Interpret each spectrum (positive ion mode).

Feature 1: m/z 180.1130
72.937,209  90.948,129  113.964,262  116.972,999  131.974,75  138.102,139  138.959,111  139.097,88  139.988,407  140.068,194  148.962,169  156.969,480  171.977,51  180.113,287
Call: Tentative composition C9H14N3O+. The call may need more than this one scan. Much of the strong signal is not assigned to this ion. Observed at 507 s.

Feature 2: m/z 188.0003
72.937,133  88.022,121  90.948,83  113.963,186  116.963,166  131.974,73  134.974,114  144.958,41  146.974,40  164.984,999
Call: Reads as inorganic or metal-containing ion. Observed at 507 s.

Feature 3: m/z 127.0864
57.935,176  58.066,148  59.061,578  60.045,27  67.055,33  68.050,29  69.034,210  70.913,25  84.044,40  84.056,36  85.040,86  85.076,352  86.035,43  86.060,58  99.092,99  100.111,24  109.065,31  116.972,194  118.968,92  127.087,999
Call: Ion C6H11N2O+, likely [M+H]+ of C6H10N2O; structure open. Observed at 508 s.
Candidates for C6H10N2O [M+H]+, with the chance of each: 2,4-dimethyl-4,5-dihydro-1H-pyrimidin-6-one, CC1=NC(C)CC(=O)N1: 45%; 2-methyl-1,4,5,6-tetrahydro-1,3-diazepin-7-one, CC1=NCCCC(=O)N1: 6%; something else: 49%

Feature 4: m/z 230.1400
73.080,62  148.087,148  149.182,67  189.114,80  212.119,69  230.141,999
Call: Tentative composition C12H16N5+. Observed at 510 s.

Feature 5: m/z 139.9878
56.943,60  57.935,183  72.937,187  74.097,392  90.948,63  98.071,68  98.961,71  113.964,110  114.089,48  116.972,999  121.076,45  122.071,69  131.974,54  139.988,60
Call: Reads as inorganic or metal-containing ion. Observed at 510 s.

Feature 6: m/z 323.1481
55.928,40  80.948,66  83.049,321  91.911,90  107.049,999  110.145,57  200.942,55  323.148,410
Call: Tentative composition C17H23O6+. May be an in-source fragment. Observed at 510 s.

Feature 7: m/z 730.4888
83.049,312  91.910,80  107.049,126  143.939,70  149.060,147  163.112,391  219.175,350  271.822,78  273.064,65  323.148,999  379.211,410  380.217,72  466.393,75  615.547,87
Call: Ion C42H68NO9+, likely [M+NH4]+ of C42H64O9; structure open. Observed at 511 s.
Candidates for C42H64O9 [M+NH4]+, with the chance of each: CCC(=O)OCC(CO)(COC(=O)CCc1cc(C(C)(C)C)c(O)c(C(C)(C)C)c1)COC(=O)CCc1cc(C(C)(C)C)c(O)c(C(C)(C)C)c1 (in silico): 12%; CC(C)(C)c1cc(CCC(=O)OCC(CO)(COCC2CO2)COC(=O)CCc2cc(C(C)(C)C)c(O)c(C(C)(C)C)c2)cc(C(C)(C)C)c1O (in silico): 8%; something else: 80%

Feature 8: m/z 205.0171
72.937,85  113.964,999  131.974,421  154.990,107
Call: Reads as inorganic or metal-containing ion. Observed at 513 s.

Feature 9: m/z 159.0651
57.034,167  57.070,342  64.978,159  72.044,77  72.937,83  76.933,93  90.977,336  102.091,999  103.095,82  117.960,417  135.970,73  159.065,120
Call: Reads as inorganic or metal-containing ion. A better scan would help confirm this. Observed at 517 s.

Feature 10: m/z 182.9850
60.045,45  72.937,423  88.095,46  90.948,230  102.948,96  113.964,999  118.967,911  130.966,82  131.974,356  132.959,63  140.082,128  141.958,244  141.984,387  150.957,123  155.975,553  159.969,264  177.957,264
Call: Reads as inorganic or metal-containing ion. Observed at 519 s.

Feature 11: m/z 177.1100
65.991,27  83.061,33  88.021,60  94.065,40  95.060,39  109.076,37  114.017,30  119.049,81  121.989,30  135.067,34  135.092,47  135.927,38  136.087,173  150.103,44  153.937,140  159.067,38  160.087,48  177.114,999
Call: Fragments with one fitting formula: 109.076 C6H9N2+, 95.060 C5H7N2+, 94.065 C6H8N+, 83.061 C4H7N2+. Observed at 520 s.

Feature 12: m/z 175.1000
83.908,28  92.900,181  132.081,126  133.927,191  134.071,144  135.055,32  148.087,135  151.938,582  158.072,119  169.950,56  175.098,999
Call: Fragments with one fitting formula: 158.072 C9H8N3+, 132.081 C9H10N+. Observed at 520 s.

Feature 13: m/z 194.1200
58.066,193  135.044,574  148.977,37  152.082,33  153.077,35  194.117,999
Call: Ion C11H16NO2+, likely [M+H]+ of C11H15NO2; structure open. Observed at 521 s.
Candidates for C11H15NO2 [M+H]+, with the chance of each: Butyl 4-aminobenzoate, CCCCOC(=O)c1ccc(N)cc1: 35%; pentyl pyridine-4-carboxylate, CCCCCOC(=O)c1ccncc1: 4%; something else: 61%

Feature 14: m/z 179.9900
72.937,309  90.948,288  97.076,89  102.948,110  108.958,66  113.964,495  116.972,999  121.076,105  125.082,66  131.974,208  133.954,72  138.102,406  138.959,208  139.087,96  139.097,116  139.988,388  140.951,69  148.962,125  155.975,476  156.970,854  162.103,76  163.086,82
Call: Reads as inorganic or metal-containing ion. Observed at 521 s.

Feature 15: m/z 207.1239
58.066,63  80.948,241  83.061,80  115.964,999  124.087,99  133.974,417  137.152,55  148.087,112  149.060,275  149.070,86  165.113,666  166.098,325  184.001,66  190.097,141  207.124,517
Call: Assigned ions: 190.097 C10H12N3O+, 166.098 C8H12N3O+, 165.113 C8H13N4+, 148.087 C8H10N3+. Composition C10H15N4O+; not identified further. Observed at 525 s.

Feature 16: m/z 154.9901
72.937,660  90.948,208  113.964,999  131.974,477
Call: Reads as inorganic or metal-containing ion. Observed at 528 s.

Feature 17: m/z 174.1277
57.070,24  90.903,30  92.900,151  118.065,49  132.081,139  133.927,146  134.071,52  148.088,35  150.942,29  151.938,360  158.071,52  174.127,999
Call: Fragments: 132.081 C9H10N+, 118.065 C8H8N+. Tentative composition C12H16N+. Observed at 529 s.

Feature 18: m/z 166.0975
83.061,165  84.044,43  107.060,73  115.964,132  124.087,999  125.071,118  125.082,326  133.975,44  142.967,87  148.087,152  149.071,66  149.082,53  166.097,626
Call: Assigned ions: 148.087 C8H10N3+, 125.071 C6H9N2O+, 124.087 C6H10N3+, 83.061 C4H7N2+. Ion C8H12N3O+, likely [M+H]+ of C8H11N3O; structure open. Observed at 533 s.
Candidates for C8H11N3O [M+H]+, with the chance of each: N-(2,5-dimethylpyrimidin-4-yl)acetamide, CC(=O)Nc1nc(C)ncc1C (in silico): 9%; CC(=O)Nc1cnc(C)nc1C (in silico): 4%; CC(=O)Nc1nc(C)cnc1C (in silico): 4%; something else: 83%

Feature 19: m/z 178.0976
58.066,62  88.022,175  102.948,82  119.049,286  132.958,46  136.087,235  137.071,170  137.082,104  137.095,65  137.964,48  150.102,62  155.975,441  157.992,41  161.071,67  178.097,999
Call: Composition C9H12N3O+; not identified further. A better scan would help confirm this. Observed at 535 s.

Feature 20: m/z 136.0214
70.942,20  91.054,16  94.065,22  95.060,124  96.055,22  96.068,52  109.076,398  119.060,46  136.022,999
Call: Tentative composition C7H6NS+. The call may need more than this one scan. Observed at 537 s.

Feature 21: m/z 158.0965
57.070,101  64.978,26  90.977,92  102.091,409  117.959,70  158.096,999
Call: No annotation. Observed at 537 s.

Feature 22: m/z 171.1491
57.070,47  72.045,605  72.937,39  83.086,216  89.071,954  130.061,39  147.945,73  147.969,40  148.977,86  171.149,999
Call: Assigned ions: 89.071 C3H9N2O+, 72.045 C3H6NO+. Ion C9H19N2O+, likely [M+H]+ of C9H18N2O; structure open. Observed at 537 s.
Candidates for C9H18N2O [M+H]+, with the chance of each: 3-Cyclohexyl-1,1-dimethylurea, CN(C)C(=O)NC1CCCCC1: 22%; something else: 78%

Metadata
Mass spectrometer: Q Exactive
Study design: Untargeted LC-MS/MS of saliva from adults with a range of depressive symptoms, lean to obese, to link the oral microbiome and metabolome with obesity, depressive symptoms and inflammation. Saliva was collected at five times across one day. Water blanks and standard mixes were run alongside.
Sample metadata: run type: blank
Study: SEED - Saliva Dataset
Tags: saliva, human, SEED
Accession: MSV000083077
